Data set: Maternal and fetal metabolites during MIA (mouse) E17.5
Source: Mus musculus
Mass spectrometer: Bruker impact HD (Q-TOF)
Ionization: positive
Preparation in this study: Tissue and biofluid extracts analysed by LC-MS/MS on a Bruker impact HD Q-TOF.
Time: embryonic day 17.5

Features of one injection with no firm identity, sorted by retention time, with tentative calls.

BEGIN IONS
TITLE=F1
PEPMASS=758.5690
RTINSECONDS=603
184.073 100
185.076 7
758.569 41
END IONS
A weak lead: PC 34:2, C42H80NO8P, [M+H]+. Confidence 0.54.
Peak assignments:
- 758.569 = precursor
- 184.073 = C5H15NO4P+

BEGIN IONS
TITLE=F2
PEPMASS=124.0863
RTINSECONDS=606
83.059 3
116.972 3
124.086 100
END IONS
Best ion formula, uncertain: C6H10N3+. A better scan would help confirm this.

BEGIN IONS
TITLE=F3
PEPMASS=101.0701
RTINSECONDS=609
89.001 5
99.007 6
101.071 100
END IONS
Best ion formula, uncertain: C4H9N2O+. A better scan would help confirm this.

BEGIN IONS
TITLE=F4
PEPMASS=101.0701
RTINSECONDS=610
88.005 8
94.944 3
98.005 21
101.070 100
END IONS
Best ion formula, uncertain: C4H9N2O+. A better scan would help confirm this.

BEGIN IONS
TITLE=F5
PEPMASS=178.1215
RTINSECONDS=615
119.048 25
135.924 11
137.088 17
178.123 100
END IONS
Best ion formula, uncertain: C11H16NO+. A better scan would help confirm this.

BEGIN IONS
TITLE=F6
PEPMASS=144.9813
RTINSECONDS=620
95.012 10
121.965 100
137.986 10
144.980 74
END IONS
Best ion formula, uncertain: C2H7ClO3P+. Some main peaks are unassigned, so the spectrum may be mixed.

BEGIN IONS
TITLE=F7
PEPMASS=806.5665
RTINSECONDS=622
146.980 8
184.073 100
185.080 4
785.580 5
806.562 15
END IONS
C46H81NO8P+; most likely C46H80NO8P as [M+H]+. No structure assigned. Class: Glycerophospholipids. Confidence 0.89.
Peak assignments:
- 806.562 = precursor
- 185.080 = C9H13O4+
- 184.073 = C5H15NO4P+

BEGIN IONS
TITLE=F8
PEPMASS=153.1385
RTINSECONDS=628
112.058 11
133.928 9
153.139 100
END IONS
Best ion formula, uncertain: C9H17N2+. A better scan would help confirm this.

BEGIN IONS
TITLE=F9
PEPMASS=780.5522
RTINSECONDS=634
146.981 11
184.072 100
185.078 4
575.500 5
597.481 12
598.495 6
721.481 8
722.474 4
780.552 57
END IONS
Best ion formula, uncertain: C42H80NNaO8P+. Class: Glycerophospholipids. Confidence 0.62.
Peak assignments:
- 780.552 = precursor
- 722.474 = C38H70NNaO8P+ (C4H10 lost)
- 721.481 = C39H71NaO8P+ (C3H9N lost)
- 146.981 = C2H5NaO4P+

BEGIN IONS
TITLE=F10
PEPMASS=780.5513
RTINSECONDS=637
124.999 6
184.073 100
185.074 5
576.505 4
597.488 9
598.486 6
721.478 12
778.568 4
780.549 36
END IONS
Best ion formula, uncertain: C42H80NNaO8P+. Class: Glycerophospholipids. Confidence 0.62.
Peak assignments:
- 780.549 = precursor
- 721.478 = C39H71NaO8P+ (C3H9N lost)

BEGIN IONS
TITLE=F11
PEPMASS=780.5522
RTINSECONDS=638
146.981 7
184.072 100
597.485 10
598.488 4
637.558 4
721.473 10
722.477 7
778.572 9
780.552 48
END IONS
Best ion formula, uncertain: C42H80NNaO8P+. Confidence 0.62.
Peak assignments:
- 780.552 = precursor
- 722.477 = C38H70NNaO8P+ (C4H10 lost)
- 721.473 = C39H71NaO8P+ (C3H9N lost)
- 146.981 = C2H5NaO4P+

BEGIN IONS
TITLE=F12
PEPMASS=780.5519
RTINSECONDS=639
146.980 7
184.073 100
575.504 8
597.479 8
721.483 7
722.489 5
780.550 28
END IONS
Best ion formula, uncertain: C42H80NNaO8P+. Class: Glycerophospholipids. Confidence 0.62.
Peak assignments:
- 780.550 = precursor
- 721.483 = C39H71NaO8P+ (C3H9N lost)

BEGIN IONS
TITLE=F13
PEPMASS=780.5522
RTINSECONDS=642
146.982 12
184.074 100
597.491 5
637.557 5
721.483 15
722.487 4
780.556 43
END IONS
Best ion formula, uncertain: C42H80NNaO8P+. Class: Glycerophospholipids. Confidence 0.62.
Peak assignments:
- 780.556 = precursor
- 721.483 = C39H71NaO8P+ (C3H9N lost)
- 597.491 = C39H65O4+
- 146.982 = C2H5NaO4P+

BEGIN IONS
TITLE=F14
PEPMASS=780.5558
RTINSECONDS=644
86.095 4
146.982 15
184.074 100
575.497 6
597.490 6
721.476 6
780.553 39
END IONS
Best ion formula, uncertain: C42H80NNaO8P+. Class: Glycerophospholipids. Confidence 0.62.
Peak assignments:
- 780.553 = precursor
- 721.476 = C39H71NaO8P+ (C3H9N lost)
- 146.982 = C2H5NaO4P+
- 86.095 = C5H12N+

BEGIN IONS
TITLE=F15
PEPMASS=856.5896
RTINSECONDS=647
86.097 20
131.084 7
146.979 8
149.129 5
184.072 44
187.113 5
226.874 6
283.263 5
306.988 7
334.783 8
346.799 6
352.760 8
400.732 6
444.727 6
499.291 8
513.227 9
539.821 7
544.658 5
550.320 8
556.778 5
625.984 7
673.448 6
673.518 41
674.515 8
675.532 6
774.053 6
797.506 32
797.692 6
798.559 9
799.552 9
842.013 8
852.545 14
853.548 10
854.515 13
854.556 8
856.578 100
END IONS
Best ion formula, uncertain: C48H84NNaO8P+. Class: Glycerophospholipids. A better scan would help confirm this. Confidence 0.84.
Peak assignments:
- 856.578 = precursor
- 797.506 = C45H75NaO8P+ (C3H9N lost)
- 283.263 = C18H35O2+
- 187.113 = C13H15O+
- 86.097 = C5H12N+

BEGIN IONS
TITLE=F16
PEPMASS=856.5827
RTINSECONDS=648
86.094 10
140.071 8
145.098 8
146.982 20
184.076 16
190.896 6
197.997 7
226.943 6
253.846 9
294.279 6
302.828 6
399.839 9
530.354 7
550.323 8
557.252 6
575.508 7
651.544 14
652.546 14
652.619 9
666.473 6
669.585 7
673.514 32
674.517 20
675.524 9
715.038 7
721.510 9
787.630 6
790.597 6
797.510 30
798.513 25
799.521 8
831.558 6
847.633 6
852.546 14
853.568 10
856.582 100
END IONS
C48H84NNaO8P+; most likely C48H84NO8P as [M+Na]+. No structure assigned. Confidence 0.75.
Peak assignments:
- 856.582 = precursor
- 799.521 = C45H77NaO8P+ (C3H7N lost)
- 797.510 = C45H75NaO8P+ (C3H9N lost)
- 669.585 = C44H77O4+
- 550.323 = C28H50NNaO6P+
- 530.354 = C26H54NNaO6P+
- 184.076 = C12H10NO+
- 146.982 = C2H5NaO4P+
- 140.071 = C7H10NO2+
